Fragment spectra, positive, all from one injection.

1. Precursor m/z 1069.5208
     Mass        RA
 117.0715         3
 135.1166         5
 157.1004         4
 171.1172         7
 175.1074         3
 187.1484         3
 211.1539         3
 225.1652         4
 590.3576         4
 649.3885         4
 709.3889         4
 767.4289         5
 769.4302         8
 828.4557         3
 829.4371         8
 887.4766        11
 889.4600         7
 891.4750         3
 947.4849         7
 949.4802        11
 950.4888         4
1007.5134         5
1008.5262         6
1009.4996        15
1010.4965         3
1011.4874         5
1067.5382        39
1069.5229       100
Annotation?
Best ion formula, uncertain: C51H82NaO22+. Estimated probability 0.54. It comes off at 6.7 min.
Peak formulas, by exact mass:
- 135.1166 C10H15+
- 157.1004 C12H13+
- 171.1172 C13H15+
- 187.1484 C14H19+
- 649.3885 C34H58NaO10+
- 709.3889 C39H58NaO10+
- 769.4302 C38H66NaO14+
- 950.4888 C49H74O18+•
- 1007.5134 C50H80NaO19+ (CH2O3 lost)
- 1008.5262 C50H81NaO19+•
- 1069.5229 C51H82NaO22+ (precursor)

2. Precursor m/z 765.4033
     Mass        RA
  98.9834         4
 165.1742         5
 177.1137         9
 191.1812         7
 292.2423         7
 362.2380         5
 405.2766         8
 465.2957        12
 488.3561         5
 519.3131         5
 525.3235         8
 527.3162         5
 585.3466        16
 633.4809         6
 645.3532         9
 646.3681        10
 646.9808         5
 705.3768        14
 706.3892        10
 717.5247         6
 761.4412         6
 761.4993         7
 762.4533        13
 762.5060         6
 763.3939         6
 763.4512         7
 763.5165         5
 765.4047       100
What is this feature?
Best ion formula, uncertain: C38H62NaO14+. It comes off at 6.7 min.

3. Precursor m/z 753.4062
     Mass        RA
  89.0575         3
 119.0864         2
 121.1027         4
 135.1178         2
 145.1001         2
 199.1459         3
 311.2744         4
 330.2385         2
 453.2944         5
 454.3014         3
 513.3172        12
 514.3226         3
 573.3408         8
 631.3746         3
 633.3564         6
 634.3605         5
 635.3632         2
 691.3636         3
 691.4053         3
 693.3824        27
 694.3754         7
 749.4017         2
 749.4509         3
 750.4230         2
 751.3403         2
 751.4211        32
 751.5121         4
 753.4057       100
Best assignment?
Losses from the precursor: C2H4O2 to 693.3824, C6H12O6 to 573.3408. Small ions: 145.1001 C11H13+. It comes off at 6.7 min.

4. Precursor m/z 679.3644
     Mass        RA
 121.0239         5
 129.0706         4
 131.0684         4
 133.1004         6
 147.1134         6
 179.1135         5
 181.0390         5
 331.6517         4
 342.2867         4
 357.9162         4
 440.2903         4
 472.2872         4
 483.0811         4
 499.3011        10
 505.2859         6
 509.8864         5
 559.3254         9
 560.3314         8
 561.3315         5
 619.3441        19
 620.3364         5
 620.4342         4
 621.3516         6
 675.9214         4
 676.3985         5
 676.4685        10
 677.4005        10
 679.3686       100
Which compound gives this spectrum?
Losses from the precursor: C2H4O2 to 619.3441, C6H12O6 to 499.3011. Small ions: 133.1004 C10H13+, 129.0706 C10H9+. It comes off at 6.7 min.

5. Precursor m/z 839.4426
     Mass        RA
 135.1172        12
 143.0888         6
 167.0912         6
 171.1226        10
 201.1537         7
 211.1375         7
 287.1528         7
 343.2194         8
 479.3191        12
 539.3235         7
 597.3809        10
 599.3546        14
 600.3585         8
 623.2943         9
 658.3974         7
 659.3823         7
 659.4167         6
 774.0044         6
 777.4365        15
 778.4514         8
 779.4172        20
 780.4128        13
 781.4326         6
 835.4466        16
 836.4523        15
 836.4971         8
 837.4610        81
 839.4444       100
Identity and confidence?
Best ion formula, uncertain: C41H68NaO16+. This scan alone may not settle the call. It comes off at 6.7 min.

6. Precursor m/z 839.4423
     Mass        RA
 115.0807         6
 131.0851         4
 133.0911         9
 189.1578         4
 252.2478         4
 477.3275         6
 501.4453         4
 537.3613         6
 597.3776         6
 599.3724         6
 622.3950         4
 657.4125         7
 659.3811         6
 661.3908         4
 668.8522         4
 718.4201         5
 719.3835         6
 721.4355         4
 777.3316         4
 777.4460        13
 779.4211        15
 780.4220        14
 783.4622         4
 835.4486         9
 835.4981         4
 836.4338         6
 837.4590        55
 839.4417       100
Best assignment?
Best ion formula, uncertain: C41H68NaO16+. This scan alone may not settle the call. It comes off at 6.7 min.

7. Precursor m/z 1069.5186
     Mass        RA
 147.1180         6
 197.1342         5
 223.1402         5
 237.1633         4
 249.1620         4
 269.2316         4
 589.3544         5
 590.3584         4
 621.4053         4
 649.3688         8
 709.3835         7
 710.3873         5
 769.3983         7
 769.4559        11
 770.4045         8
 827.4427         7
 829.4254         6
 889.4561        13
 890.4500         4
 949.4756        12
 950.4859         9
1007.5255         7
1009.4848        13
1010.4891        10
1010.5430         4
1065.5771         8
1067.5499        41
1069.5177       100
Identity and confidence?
Best ion formula, uncertain: C51H82NaO22+. Estimated probability 0.59. It comes off at 6.7 min.
Peak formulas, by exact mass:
- 237.1633 C18H21+
- 649.3688 C37H54NaO8+
- 709.3835 C30H61O18+
- 829.4254 C34H69O22+
- 889.4561 C45H70NaO16+
- 1069.5177 C51H82NaO22+ (precursor)

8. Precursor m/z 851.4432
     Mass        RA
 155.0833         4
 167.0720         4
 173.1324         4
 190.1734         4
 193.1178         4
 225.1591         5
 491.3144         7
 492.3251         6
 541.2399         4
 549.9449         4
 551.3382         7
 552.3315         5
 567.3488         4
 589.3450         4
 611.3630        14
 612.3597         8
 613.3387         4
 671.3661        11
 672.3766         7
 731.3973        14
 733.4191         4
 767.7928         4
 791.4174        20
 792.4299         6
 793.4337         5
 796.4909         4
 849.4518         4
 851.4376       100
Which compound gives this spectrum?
Best ion formula, uncertain: C42H68NaO16+. This scan alone may not settle the call. Estimated probability 0.82. It comes off at 6.7 min.
Peak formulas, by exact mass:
- 173.1324 C13H17+
- 491.3144 C30H44NaO4+
- 541.2399 C28H38NaO9+
- 552.3315 C30H48O9+•
- 589.3450 C26H53O14+
- 612.3597 C34H53NaO8+•
- 671.3661 C34H55O13+
- 791.4174 C40H64NaO14+ (C2H4O2 lost)
- 851.4376 C42H68NaO16+ (precursor)

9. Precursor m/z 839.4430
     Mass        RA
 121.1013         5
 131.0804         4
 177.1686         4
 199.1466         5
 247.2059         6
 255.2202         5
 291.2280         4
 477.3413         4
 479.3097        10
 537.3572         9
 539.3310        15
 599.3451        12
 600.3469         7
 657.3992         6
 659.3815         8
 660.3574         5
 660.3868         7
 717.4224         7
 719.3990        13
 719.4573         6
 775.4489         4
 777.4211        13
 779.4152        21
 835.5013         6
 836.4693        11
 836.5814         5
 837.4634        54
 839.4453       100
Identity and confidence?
Losses from the precursor: C6H12O6 to 659.3815. Small ions: 131.0804 C5H11N2O2+, 121.1013 C9H13+. It comes off at 6.7 min.

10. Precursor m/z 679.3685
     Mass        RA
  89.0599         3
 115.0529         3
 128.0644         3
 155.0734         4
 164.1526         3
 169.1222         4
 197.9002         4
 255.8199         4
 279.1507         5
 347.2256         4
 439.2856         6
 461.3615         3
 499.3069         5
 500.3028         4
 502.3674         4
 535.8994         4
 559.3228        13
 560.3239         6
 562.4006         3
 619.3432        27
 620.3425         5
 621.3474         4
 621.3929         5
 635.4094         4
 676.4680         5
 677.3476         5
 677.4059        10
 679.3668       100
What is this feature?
Losses from the precursor: C6H12O6 to 499.3069. Small ions: 89.0599 C4H9O2+. It comes off at 6.7 min.

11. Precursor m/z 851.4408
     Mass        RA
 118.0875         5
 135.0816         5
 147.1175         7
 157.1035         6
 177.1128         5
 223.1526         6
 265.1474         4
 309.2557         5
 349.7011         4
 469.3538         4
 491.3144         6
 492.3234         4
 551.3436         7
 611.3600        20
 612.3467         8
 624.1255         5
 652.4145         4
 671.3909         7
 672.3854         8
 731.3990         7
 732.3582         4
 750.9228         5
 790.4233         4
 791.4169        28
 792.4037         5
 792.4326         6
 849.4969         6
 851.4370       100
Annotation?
Best ion formula, uncertain: C42H68NaO16+. Estimated probability 0.57. It comes off at 6.7 min.
Peak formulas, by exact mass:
- 147.1175 C11H15+
- 177.1128 C8H17O4+
- 223.1526 C10H23O5+
- 469.3538 C27H49O6+
- 491.3144 C30H44NaO4+
- 551.3436 C27H51O11+
- 672.3854 C36H57NaO10+•
- 732.3582 C35H56O16+•
- 791.4169 C40H64NaO14+ (C2H4O2 lost)
- 851.4370 C42H68NaO16+ (precursor)

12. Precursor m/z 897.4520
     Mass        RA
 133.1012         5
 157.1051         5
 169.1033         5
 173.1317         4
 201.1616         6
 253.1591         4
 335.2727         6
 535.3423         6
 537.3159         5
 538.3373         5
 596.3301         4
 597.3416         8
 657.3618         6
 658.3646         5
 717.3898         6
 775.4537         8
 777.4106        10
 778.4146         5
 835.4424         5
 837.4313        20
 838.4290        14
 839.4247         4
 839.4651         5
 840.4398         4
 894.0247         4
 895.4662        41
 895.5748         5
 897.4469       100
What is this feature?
Losses from the precursor: C2H4O2 to 837.4313, C6H12O6 to 717.3898. Small ions: 173.1317 C13H17+, 133.1012 C10H13+. It comes off at 6.7 min.

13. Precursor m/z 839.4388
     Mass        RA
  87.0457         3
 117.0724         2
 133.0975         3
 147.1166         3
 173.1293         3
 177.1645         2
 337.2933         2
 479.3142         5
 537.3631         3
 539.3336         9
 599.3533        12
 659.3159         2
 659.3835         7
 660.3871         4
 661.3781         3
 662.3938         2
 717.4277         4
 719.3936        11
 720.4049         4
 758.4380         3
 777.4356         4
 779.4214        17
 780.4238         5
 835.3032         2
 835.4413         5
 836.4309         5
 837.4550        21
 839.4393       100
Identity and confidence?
Best ion formula, uncertain: C41H68NaO16+. This scan alone may not settle the call. Estimated probability 0.78. It comes off at 6.7 min.
Peak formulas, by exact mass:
- 147.1166 C11H15+
- 177.1645 C13H21+
- 479.3142 C29H44NaO4+
- 537.3631 C27H53O10+
- 539.3336 C31H48NaO6+
- 599.3533 C33H52NaO8+
- 659.3835 C30H59O15+
- 717.4277 C33H65O16+
- 719.3936 C37H60NaO12+
- 777.4356 C40H66NaO13+ (CH2O3 lost)
- 839.4393 C41H68NaO16+ (precursor)

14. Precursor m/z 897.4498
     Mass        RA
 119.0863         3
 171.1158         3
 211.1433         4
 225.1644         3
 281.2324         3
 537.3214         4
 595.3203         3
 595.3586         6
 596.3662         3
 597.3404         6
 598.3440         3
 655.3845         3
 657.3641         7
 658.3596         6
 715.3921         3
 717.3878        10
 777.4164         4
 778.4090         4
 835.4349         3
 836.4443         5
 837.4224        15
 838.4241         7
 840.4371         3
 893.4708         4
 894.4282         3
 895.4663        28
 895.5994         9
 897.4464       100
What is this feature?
Best ion formula, uncertain: C43H70NaO18+. This scan alone may not settle the call. It comes off at 6.7 min.

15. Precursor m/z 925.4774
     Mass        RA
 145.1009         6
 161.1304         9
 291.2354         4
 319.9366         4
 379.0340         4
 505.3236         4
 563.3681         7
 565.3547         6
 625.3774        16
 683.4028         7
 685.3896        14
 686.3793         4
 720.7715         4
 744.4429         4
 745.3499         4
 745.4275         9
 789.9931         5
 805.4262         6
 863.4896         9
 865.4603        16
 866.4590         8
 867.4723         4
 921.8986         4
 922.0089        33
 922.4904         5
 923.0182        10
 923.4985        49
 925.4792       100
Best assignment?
Best ion formula, uncertain: C45H74NaO18+. This scan alone may not settle the call. It comes off at 6.8 min.

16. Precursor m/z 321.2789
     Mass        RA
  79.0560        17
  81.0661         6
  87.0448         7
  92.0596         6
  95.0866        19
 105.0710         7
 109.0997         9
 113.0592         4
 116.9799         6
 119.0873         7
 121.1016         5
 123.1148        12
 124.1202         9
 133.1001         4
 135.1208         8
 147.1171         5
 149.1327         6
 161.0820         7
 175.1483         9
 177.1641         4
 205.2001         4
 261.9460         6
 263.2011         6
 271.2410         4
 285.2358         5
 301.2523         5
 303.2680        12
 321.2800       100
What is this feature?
Composition C21H37O2+; not identified further. It comes off at 6.8 min.

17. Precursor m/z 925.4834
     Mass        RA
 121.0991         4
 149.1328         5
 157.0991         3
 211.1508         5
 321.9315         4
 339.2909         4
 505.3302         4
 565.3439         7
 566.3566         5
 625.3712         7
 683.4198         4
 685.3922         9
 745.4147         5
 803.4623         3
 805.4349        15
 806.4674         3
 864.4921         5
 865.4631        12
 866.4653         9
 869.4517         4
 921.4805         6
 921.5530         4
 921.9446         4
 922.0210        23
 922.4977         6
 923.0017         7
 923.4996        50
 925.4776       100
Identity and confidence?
Losses from the precursor: C2H4O2 to 865.4631, C6H12O6 to 745.4147. Small ions: 149.1328 C11H17+. It comes off at 6.8 min.

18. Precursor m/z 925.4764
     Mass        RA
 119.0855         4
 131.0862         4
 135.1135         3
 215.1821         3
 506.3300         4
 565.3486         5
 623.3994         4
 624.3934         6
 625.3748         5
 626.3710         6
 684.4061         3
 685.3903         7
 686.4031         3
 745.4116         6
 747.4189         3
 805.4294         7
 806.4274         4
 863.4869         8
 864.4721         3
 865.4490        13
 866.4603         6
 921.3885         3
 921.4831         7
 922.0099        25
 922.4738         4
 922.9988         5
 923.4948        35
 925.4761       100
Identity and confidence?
Best ion formula, uncertain: C45H74NaO18+. This scan alone may not settle the call. It comes off at 6.8 min.

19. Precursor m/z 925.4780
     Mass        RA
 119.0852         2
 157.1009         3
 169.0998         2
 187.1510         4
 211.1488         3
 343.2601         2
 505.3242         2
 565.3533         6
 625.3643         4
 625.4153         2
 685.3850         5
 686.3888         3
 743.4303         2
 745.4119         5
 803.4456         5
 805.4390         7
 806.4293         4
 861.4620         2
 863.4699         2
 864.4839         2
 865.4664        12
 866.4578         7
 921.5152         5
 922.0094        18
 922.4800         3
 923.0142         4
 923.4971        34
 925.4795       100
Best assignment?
Best ion formula, uncertain: C45H74NaO18+. This scan alone may not settle the call. It comes off at 6.8 min.

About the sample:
Species: Homo sapiens
Mass spectrometer: maXis
Study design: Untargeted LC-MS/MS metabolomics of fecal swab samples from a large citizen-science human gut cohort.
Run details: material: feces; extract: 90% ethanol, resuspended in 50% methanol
Study: AmericanGut3K dataset
MassIVE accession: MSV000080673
